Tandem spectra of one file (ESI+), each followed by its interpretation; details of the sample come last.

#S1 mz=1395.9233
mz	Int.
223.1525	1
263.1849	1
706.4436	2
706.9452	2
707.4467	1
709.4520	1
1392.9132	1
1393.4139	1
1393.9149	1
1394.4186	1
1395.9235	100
Ion formula C74H132NaO22+; adduct and structure open. Another ion of the same compound would help confirm this. RT 421 s.

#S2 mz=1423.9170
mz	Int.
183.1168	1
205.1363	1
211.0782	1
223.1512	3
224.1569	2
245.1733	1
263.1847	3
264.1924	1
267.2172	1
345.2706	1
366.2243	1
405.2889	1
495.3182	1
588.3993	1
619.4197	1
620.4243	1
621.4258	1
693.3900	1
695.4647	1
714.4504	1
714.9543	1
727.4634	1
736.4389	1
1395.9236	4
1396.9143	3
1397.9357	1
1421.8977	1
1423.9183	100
Neutral losses: CO to 1395.9236. Tentative composition C75H132NaO23+. Another ion of the same compound would help confirm this. RT 420 s.

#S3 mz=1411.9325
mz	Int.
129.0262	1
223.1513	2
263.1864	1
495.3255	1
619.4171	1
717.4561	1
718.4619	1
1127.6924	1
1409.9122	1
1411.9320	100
[M+Na]+ of C78H132O20; a weak lead is COC1CC(C)OC(CCC(C)C(O)C(C)C2OC(=O)C=CC(C)=CCC(O)CC3C=CCC(CC(OC)C(C)C(O)CC(O)C(C)C(O)C(C)C(C(C)CCC4CC(OC)CC(C)O4)OC(=O)C=CC(C)=CCC(O)CC4C=CCC(CC(OC)C(C)C(O)CC(O)C2C)O4)O3)C1 or something close to it. RT 419 s.
Possible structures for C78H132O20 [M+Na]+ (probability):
  Swinholide A, COC1CC(C)OC(CCC(C)C(O)C(C)C2OC(=O)C=CC(C)=CCC(O)CC3C=CCC(CC(OC)C(C)C(O)CC(O)C(C)C(C(C)C(O)C(C)CCC4CC(OC)CC(C)O4)OC(=O)C=CC(C)=CCC(O)CC4C=CCC(CC(OC)C(C)C(O)CC(O)C2C)O4)O3)C1, p=14%
  COC1CC(C)OC(CCC(C)C2OC(=O)C=CC(C)=CCC(O)CC3C=CCC(CC(OC)C(C)C(O)CC(O)C(C)C(O)C(C)C(C(C)CCC4CC(OC)CC(C)O4)OC(=O)C=CC(C)=CCC(O)CC4C=CCC(CC(OC)C(C)C(O)CC(O)C(C)C(O)C2C)O4)O3)C1, p=9%
  COC1CC(C)OC(CCC(C)C(O)C(C)C(O)C(C)C2CC(O)C(C)C(OC)CC3CC=CC(CC(O)CC=C(C)C=CC(=O)OC(C(C)CCC4CC(OC)CC(C)O4)C(C)C(O)C(C)C(O)CC(O)C(C)C(OC)CC4CC=CC(CC(O)CC=C(C)C=CC(=O)O2)O4)O3)C1, p=8%
  COC1CC(C)OC(CCC(C)C(O)C(C)C2OC(=O)C=CC(C)=CCC(O)CC3C=CCC(CC(OC)C(C)C(O)CC(O)C(C)C(O)C(C)C(C(C)CCC4CC(OC)CC(C)O4)OC(=O)C=CC(C)=CCC(O)CC4C=CCC(CC(OC)C(C)C(O)CC(O)C2C)O4)O3)C1, p=5%
  isoswinholide B, COC1CC(C)OC(CCC(C)C(O)C(C)C(O)C(C)C2CC(O)C(C)C(OC)CC3CC=CC(CC(O)CC=C(C)C=CC(=O)OC(C(C)C(O)C(C)CCC4CC(OC)CC(C)O4)C(C)C(O)CC(O)C(C)C(OC)CC4CC=CC(CC(O)CC=C(C)C=CC(=O)O2)O4)O3)C1, p=4%
  none of these, p=60%

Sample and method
Species: Cyanobacteria
Acquired on: maXis
Method: C18 reversed phase, ESI, maXis Q-TOF
Dataset: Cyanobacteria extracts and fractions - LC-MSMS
Keywords: Cyanobacteria
Accession: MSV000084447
